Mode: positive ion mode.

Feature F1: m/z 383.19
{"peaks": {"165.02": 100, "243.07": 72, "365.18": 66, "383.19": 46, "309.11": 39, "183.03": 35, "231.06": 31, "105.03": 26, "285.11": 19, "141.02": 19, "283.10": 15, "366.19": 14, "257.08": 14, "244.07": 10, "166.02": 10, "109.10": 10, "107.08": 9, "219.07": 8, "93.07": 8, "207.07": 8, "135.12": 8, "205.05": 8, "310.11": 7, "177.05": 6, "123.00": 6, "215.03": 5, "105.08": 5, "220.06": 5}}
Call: Peaks explained: 365.18 C23H25O4+, 243.07 C14H11O4+, 165.02 C8H5O4+. Ion C23H27O5+, likely [M+H]+ of C23H26O5; structure open. RT = 3.8 min

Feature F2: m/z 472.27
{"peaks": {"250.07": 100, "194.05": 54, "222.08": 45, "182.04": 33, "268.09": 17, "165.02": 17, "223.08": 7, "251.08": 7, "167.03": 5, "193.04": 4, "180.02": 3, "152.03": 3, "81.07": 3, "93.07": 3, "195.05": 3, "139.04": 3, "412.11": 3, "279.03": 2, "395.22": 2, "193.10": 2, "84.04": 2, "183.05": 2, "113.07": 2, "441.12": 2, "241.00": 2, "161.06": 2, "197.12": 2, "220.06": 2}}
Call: Fragment formulas: 250.07 C12H12NO5+, 222.08 C11H12NO4+, 194.05 C9H8NO4+. Tentative composition C27H38NO6+. RT = 3.8 min.
Ranked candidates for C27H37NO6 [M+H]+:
CC(C)=CCCC(C)=CCCC(C)=CCOc1c(O)cc2c(c1O)CN(CCCC(=O)O)C2=O (32%)
none of these (68%)

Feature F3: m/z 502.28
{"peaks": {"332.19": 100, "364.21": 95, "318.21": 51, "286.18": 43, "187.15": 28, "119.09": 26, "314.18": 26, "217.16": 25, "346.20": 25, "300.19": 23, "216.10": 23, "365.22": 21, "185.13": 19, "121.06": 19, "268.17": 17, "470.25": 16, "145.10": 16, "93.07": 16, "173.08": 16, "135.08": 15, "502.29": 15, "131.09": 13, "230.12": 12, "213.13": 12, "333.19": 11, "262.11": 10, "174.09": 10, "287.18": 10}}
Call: Fragments: 364.21 C20H30NO5+, 332.19 C19H26NO4+. Ion C28H40NO7+, likely [M+H]+ of C28H39NO7; structure open. RT = 3.9 min.
Ranked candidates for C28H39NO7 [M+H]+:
CC=CC=CC=CC(=O)OC1C(OC)C2=C(C(=O)N(C(C(=O)O)C(C)O)C2)C2(C)CCCC(C)(C)C12 (in silico) (10%)
CC=CC=CC=CC(=O)OC1C(OC)C2=C(C(=O)N(C(CCO)C(=O)O)C2)C2(C)CCCC(C)(C)C12 (in silico) (5%)
none of these (85%)

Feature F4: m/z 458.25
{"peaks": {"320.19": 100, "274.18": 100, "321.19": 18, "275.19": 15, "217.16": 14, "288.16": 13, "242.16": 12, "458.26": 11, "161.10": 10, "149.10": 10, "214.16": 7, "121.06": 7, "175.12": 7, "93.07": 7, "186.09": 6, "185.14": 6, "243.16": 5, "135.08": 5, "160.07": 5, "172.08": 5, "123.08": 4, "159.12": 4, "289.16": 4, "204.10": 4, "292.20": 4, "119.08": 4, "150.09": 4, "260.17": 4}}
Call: Assigned ions: 320.19 C18H26NO4+, 288.16 C17H22NO3+, 274.18 C17H24NO2+, 242.16 C16H20NO+, 217.16 C15H21O+, 161.10 C11H13O+. Ion C26H36NO6+, likely [M+H]+ of C26H35NO6; structure open. RT = 4.0 min.
Ranked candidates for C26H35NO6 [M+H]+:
CC=CC=CC=CC(=O)OC1C(OC)C2=C(C(=O)N(CC(=O)O)C2)C2(C)CCCC(C)(C)C12 (in silico) (18%)
CC=CC=CC=CC(=O)OC1C(O)C2=C(C(=O)N(C(C)C(=O)O)C2)C2(C)CCCC(C)(C)C12 (in silico) (3%)
none of these (79%)

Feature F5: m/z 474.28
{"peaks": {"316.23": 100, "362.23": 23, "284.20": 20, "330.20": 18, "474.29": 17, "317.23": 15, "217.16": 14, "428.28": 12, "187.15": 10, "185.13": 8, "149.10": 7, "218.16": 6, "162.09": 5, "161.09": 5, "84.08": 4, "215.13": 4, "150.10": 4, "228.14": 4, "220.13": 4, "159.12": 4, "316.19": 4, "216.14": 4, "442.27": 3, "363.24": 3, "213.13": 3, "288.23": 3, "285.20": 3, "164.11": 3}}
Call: Fragments: 362.23 C21H32NO4+, 316.23 C20H30NO2+, 284.20 C19H26NO+. Tentative composition C27H40NO6+. RT = 4.1 min

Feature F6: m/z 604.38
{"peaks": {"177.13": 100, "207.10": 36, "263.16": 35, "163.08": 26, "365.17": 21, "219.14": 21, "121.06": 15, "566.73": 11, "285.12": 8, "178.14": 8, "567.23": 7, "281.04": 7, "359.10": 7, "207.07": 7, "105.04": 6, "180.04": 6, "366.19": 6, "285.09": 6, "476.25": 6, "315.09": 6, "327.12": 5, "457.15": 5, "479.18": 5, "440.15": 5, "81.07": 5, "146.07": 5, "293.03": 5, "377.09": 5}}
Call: Fragments: 263.16 C16H23O3+, 207.10 C12H15O3+, 177.13 C12H17O+. [M+NH4]+ of C34H50O8; a weak lead is Cc1cc(CCC(=O)OCCOCCOCCOC(=O)CCc2cc(C)c(O)c(C(C)(C)C)c2)cc(C(C)(C)C)c1O or something close to it. RT = 4.3 min.
Ranked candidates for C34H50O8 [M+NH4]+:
Cc1cc(CCC(=O)OCCOCCOCCOC(=O)CCc2cc(C)c(O)c(C(C)(C)C)c2)cc(C(C)(C)C)c1O (45%)
Cc1cc(O)c(C(C)(C)C)cc1CCC(=O)OCCOCCOCCOC(=O)CCc1cc(C(C)(C)C)c(O)cc1C (3%)
none of these (52%)

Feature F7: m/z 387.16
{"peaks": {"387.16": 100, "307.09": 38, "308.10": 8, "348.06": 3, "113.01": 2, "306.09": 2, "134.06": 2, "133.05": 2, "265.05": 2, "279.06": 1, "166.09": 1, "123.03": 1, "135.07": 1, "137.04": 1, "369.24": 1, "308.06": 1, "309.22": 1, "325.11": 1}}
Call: Tentatively Clusiacyclol A, CC12CCC3C1C(c1c(cc(O)c(C(=O)c4ccccc4)c1O)O2)C3(C)C (C23H24O4, [M+Na]+). Another ion of the same compound would help confirm this. RT = 4.3 min

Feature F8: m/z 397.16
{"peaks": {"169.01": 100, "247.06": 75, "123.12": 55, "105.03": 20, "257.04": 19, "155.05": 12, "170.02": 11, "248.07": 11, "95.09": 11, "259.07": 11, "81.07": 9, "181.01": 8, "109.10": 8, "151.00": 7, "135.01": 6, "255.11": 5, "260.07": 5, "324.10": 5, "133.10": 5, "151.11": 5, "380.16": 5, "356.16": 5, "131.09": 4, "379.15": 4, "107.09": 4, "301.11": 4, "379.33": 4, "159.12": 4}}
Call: Tentative composition C21H26NaO6+. RT = 4.4 min

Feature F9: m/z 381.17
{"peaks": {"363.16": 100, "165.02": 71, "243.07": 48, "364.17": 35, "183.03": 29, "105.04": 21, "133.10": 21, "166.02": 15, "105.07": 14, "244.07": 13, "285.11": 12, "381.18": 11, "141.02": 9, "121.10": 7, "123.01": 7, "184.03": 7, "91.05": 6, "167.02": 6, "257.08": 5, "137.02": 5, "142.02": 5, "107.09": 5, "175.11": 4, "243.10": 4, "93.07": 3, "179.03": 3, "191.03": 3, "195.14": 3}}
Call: Fragments: 363.16 C23H23O4+, 165.02 C8H5O4+. Tentative composition C23H25O5+. RT = 4.8 min

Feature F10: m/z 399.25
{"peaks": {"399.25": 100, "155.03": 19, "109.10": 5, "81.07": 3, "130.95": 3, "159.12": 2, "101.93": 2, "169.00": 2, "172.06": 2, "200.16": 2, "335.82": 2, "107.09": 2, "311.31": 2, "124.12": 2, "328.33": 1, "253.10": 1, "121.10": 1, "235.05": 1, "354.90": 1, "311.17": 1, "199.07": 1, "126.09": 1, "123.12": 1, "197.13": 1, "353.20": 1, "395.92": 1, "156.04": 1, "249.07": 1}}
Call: [M+Na]+ of C23H36O4; a weak lead is C=C1CCC2C(C)(C)CCCC2(C)C1CCC(=CC(=O)OC)COC(C)=O or something close to it. Another ion of the same compound would help confirm this. RT = 5.0 min

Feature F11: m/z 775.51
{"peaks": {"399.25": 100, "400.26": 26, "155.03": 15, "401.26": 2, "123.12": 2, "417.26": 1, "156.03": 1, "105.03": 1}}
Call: Tentative composition C46H72NaO8+. RT = 5.0 min

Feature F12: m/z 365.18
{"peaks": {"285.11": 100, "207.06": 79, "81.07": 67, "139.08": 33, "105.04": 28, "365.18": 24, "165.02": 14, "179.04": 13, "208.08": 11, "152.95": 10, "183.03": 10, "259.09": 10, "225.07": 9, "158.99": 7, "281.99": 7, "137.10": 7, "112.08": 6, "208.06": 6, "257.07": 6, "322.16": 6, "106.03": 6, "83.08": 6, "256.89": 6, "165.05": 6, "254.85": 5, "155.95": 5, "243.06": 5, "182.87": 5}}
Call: [M+H]+ of C23H24O4; a weak lead is Clusiacyclol A, CC12CCC3C1C(c1c(cc(O)c(C(=O)c4ccccc4)c1O)O2)C3(C)C or something close to it. RT = 5.2 min.
Ranked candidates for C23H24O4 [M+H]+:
Clusiacyclol A, CC12CCC3C1C(c1c(cc(O)c(C(=O)c4ccccc4)c1O)O2)C3(C)C (29%)
Clusiacitran A, CC12CCC3C(C1)c1c(cc(O)c(C(=O)c4ccccc4)c1OC3(C)C)O2 (12%)
CC12CCC3C(C1)c1c(cc(O)c(C(=O)c4ccccc4)c1O2)OC3(C)C (9%)
C=C(C)C1CCC2(C)CC1c1c(O)cc(O)c(C(=O)c3ccccc3)c1O2 (4%)
CC12CCC3C1C(c1c(O)cc(O)c(C(=O)c4ccccc4)c1O2)C3(C)C (4%)
none of these (42%)

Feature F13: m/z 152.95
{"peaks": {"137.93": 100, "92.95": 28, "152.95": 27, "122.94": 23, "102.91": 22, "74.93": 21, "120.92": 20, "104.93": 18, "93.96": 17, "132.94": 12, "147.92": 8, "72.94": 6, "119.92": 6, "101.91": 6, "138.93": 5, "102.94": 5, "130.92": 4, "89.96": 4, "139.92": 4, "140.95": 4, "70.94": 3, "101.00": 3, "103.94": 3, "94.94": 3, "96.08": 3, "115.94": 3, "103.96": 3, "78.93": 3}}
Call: Likely inorganic or metal-containing ion. This scan alone may not settle the call. RT = 7.8 min

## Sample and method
Instrument: Maxis II HD Bruker q-TOF
Sample: run type: standard
Dataset: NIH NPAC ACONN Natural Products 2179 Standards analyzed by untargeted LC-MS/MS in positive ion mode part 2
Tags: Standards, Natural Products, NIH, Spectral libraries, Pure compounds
